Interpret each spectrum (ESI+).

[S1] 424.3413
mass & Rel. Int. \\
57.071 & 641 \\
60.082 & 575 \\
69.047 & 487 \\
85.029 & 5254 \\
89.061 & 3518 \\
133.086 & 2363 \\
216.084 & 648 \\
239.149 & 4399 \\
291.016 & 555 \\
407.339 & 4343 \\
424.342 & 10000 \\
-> Fragments with one fitting formula: 133.086 C6H13O3+, 89.061 C4H9O2+, 85.029 C4H5O2+, 60.082 C3H10N+. Commonly read as 133.086 (polyethylene glycol unit), 89.061 (polyethylene glycol unit), 85.029 (the acylcarnitine marker), though other structures fit. No formula scored well. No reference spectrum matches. Observed at 10.5 min.

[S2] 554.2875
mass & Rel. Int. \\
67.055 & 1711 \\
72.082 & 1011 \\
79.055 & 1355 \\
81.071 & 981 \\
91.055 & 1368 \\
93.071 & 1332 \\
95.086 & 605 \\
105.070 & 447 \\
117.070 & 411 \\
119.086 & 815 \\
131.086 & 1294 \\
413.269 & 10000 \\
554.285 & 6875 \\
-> Precursor loses C2H8NO4P to 413.269. Fragments with one fitting formula: 131.086 C10H11+, 119.086 C9H11+, 95.086 C7H11+, 93.071 C7H9+, 91.055 C7H7+, 81.071 C6H9+, 79.055 C6H7+, 72.082 C4H10N+, 67.055 C5H7+. Formula candidates: C28H45NO8P+, score 0.34. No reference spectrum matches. Observed at 10.3 min.

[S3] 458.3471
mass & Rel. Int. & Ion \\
57.071 & 820 & C4H9+ \\
71.086 & 1587 & C5H11+ \\
85.102 & 1088 & C6H13+ \\
89.060 & 3259 &  \\
121.065 & 2937 & C8H9O+ \\
133.086 & 1704 &  \\
147.081 & 613 & C10H11O+ \\
165.091 & 1372 & C10H13O2+ \\
247.206 & 865 & C17H27O+ \\
291.232 & 584 &  \\
315.181 & 1823 & C16H27O6+ \\
335.258 & 577 &  \\
441.321 & 10000 & C25H45O6+ \\
458.348 & 6846 & C25H48NO6+ (precursor) \\
-> [M+NH4]+ of C25H44O6; a weak lead is CCCCCCC(C)(C)c1ccc(OCCOCCOCCOCCOCCO)cc1 or something close to it. Likely class: Benzene and substituted derivatives. (p = 0.52). Observed at 10.5 min.
Chance of each structure for C25H44O6 [M+NH4]+: CCCCCCC(C)(C)c1ccc(OCCOCCOCCOCCOCCO)cc1 0.40; CCCCCCCCCc1ccc(OCCOCCOCCOCCOCCO)cc1 0.12; CCC(C)CCC(CC)c1ccc(OCCOCCOCCOCCOCCO)cc1 0.03; something else 0.45

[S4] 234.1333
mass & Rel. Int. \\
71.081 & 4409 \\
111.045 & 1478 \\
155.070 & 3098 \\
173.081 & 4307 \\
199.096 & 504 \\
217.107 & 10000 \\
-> Composition C10H20NO5+; not identified further. Observed at 10.3 min.

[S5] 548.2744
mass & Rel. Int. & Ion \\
67.055 & 233 & C5H7+ \\
81.071 & 320 & C6H9+ \\
91.055 & 289 & C7H7+ \\
93.071 & 377 & C7H9+ \\
95.086 & 240 & C7H11+ \\
104.107 & 329 & C5H14NO+ \\
120.967 & 2549 &  \\
164.008 & 1368 & C2H8NNaO4P+ \\
171.876 & 195 &  \\
184.074 & 1421 &  \\
363.291 & 290 & C23H39O3+ \\
385.273 & 409 &  \\
407.253 & 495 &  \\
511.938 & 238 &  \\
517.552 & 237 &  \\
548.274 & 10000 & C27H44NNaO7P+ (precursor) \\
-> Composition C27H44NNaO7P+; not identified further. Likely class: Glycerophospholipids. (p = 0.99). Observed at 10.4 min.

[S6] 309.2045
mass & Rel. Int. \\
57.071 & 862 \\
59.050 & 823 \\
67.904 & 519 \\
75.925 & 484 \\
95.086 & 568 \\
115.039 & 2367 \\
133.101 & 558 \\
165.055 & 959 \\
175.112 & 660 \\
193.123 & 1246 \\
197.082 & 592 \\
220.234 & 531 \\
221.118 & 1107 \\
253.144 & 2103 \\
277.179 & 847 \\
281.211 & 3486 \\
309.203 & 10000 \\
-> Precursor loses CO to 281.211, CH4O to 277.179, C4H8 to 253.144. Fragments with one fitting formula: 133.101 C10H13+, 115.039 C5H7O3+, 95.086 C7H11+, 59.050 C3H7O+. No formula scored well. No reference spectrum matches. Observed at 10.4 min.

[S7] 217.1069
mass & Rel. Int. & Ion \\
89.060 & 1482 & C4H9O2+ \\
101.061 & 1484 & C5H9O2+ \\
111.044 & 6128 & C6H7O2+ \\
129.055 & 2006 & C6H9O3+ \\
155.070 & 7734 & C8H11O3+ \\
173.081 & 10000 & C8H13O4+ \\
199.098 & 1375 & C10H15O4+ \\
217.107 & 8540 & C10H17O5+ (precursor) \\
-> Composition C10H17O5+; not identified further. A better scan would help confirm this. (p = 0.97). Observed at 10.3 min.

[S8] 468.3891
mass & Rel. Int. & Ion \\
85.029 & 9216 & C4H5O2+ \\
89.061 & 10000 &  \\
133.086 & 2355 &  \\
202.770 & 1321 &  \\
283.176 & 5635 & C12H27O7+ \\
451.363 & 6016 &  \\
-> Ion C24H54NO7+, likely [M+NH4]+ of C24H50O7; structure open. (p = 0.74). Observed at 10.4 min.
Chance of each structure for C24H50O7 [M+NH4]+: Hexaethylene glycol monododecyl ether, CCCCCCCCCCCCOCCOCCOCCOCCOCCOCCO 0.42; something else 0.58

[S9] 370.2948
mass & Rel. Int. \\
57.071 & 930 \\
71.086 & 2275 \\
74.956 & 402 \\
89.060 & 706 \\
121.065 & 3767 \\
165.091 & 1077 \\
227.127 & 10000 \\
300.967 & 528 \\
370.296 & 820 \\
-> Ion C21H40NO4+, likely [M+NH4]+ of C21H36O4; structure open. Observed at 10.3 min.

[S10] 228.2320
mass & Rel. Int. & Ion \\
57.071 & 384 & C4H9+ \\
60.045 & 6709 & C2H6NO+ \\
220.047 & 468 &  \\
228.232 & 10000 & C14H30NO+ (precursor) \\
-> Ion C14H30NO+, likely [M+H]+ of C14H29NO; structure open. (p = 0.86). Observed at 10.5 min.
Chance of each structure for C14H29NO [M+H]+: CC(=O)NCCCCCCCCCC(C)C (in silico) 0.10; N-dodecylacetamide, CCCCCCCCCCCCNC(C)=O 0.06; something else 0.84

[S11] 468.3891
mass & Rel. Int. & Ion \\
52.074 & 344 &  \\
57.071 & 546 & C4H9+ \\
71.046 & 2964 &  \\
71.050 & 3594 & C4H7O+ \\
85.029 & 851 & C4H5O2+ \\
89.060 & 5366 &  \\
94.097 & 382 &  \\
133.087 & 2262 &  \\
177.112 & 419 &  \\
216.770 & 453 &  \\
233.286 & 514 &  \\
283.176 & 4041 & C12H27O7+ \\
451.366 & 3438 & C24H51O7+ \\
468.389 & 10000 & C24H54NO7+ (precursor) \\
-> [M+NH4]+ of C24H50O7; a weak lead is Hexaethylene glycol monododecyl ether, CCCCCCCCCCCCOCCOCCOCCOCCOCCOCCO or something close to it. (p = 0.50). Observed at 10.6 min.
Chance of each structure for C24H50O7 [M+NH4]+: Hexaethylene glycol monododecyl ether, CCCCCCCCCCCCOCCOCCOCCOCCOCCOCCO 0.34; something else 0.66

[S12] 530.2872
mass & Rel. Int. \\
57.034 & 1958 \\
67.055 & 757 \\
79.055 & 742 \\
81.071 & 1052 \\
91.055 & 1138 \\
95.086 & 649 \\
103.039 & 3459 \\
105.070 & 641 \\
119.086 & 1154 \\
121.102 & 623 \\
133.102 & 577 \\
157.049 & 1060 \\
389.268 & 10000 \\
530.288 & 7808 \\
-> Composition C26H45NO8P+; not identified further. Observed at 10.4 min.

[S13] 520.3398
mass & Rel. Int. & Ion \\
86.097 & 908 & C5H12N+ \\
104.107 & 3977 & C5H14NO+ \\
184.073 & 8032 &  \\
520.340 & 10000 & C26H51NO7P+ (precursor) \\
-> Tentatively the lipid LPC 18:2 (C26H50NO7P, [M+H]+). (p = 0.56). Observed at 10.5 min.

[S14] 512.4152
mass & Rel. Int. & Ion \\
89.060 & 7139 & C4H9O2+ \\
96.120 & 287 &  \\
133.086 & 3088 & C6H13O3+ \\
184.074 & 480 &  \\
237.746 & 296 &  \\
324.106 & 326 &  \\
327.201 & 2693 &  \\
340.293 & 432 &  \\
495.391 & 782 & C26H55O8+ \\
512.415 & 10000 & C26H58NO8+ (precursor) \\
-> Ion formula probably C26H58NO8+. A better scan would help confirm this. (p = 0.86). Observed at 10.5 min.
Chance of each structure for C26H54O8 [M+NH4]+: Dodecylheptaglycol, CCCCCCCCCCCCOCCOCCOCCOCCOCCOCCOCCO 0.30; CCCCCCOCCOCCOCCOCCOCCOCCOCCOCCCCCC 0.06; CCCCCCCOCCOCCOCCOCCOCCOCCOCCOCCCCC 0.05; something else 0.59

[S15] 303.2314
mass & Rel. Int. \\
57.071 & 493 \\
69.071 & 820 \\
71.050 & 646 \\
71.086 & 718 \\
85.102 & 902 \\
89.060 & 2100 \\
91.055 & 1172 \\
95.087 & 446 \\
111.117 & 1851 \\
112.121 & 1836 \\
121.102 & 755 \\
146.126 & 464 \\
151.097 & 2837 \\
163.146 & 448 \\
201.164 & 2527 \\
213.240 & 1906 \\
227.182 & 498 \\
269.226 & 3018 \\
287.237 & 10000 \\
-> Ion formula probably C20H31O2+. Observed at 10.3 min.

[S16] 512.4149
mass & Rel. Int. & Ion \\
62.993 & 538 &  \\
63.919 & 485 &  \\
68.088 & 579 &  \\
89.060 & 5522 & C4H9O2+ \\
102.077 & 609 &  \\
133.086 & 1489 & C6H13O3+ \\
139.855 & 629 &  \\
184.074 & 828 &  \\
495.394 & 898 &  \\
512.416 & 10000 & C26H58NO8+ (precursor) \\
-> Ion C26H58NO8+, likely [M+NH4]+ of C26H54O8; structure open. (p = 0.74). Observed at 10.4 min.
Chance of each structure for C26H54O8 [M+NH4]+: Dodecylheptaglycol, CCCCCCCCCCCCOCCOCCOCCOCCOCCOCCOCCO 0.30; CCCCCCOCCOCCOCCOCCOCCOCCOCCOCCCCCC 0.08; CCCCCCCOCCOCCOCCOCCOCCOCCOCCOCCCCC 0.06; something else 0.56

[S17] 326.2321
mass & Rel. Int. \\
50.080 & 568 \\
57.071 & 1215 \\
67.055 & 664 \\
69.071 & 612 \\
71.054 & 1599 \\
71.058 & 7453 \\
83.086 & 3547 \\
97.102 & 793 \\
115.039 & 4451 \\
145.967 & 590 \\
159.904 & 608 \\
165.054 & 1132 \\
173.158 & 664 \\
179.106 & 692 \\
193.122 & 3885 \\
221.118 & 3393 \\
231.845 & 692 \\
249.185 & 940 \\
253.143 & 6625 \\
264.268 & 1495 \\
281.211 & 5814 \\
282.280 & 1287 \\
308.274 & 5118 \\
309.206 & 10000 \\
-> Precursor loses NH3 to 309.206, CH3NO to 281.211. Fragments with one fitting formula: 115.039 C5H7O3+, 97.102 C7H13+, 83.086 C6H11+. No formula scored well. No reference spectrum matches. Observed at 10.3 min.

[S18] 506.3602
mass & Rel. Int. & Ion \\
72.053 & 581 &  \\
168.139 & 542 & C10H18NO+ \\
264.269 & 10000 & C18H34N+ \\
390.373 & 822 &  \\
408.384 & 1975 & C26H50NO2+ \\
488.350 & 6963 & C26H51NO5P+ \\
506.362 & 850 & C26H53NO6P+ (precursor) \\
-> Probably CerP 26:1;O2, C26H52NO6P, as [M+H]+. (p = 0.81). Observed at 10.4 min.

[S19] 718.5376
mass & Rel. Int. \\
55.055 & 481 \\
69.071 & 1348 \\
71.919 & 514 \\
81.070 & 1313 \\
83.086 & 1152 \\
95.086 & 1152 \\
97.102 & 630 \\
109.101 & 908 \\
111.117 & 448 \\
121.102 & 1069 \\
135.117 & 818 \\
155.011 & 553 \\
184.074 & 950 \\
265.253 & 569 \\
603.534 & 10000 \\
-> Composition C39H77NO8P+; not identified further. Observed at 10.3 min.

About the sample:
Organism: Mus musculus
Mass spectrometer: Q Exactive
Preparation in this study: Mouse whole brain chloroform lipid extract diluted 3x; reverse phase LC, Q Exactive, positive electrospray, MS/MS with inclusion list at several collision energies.
This injection: material: whole brain; genotype: wild type; extract: chloroform lipid extract, 3x diluted; method: reverse phase LC, Q Exactive, positive mode
Dataset: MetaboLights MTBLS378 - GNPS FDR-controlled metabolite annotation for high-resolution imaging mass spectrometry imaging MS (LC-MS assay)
Tags: GNPS Metabolomics MetaboLights
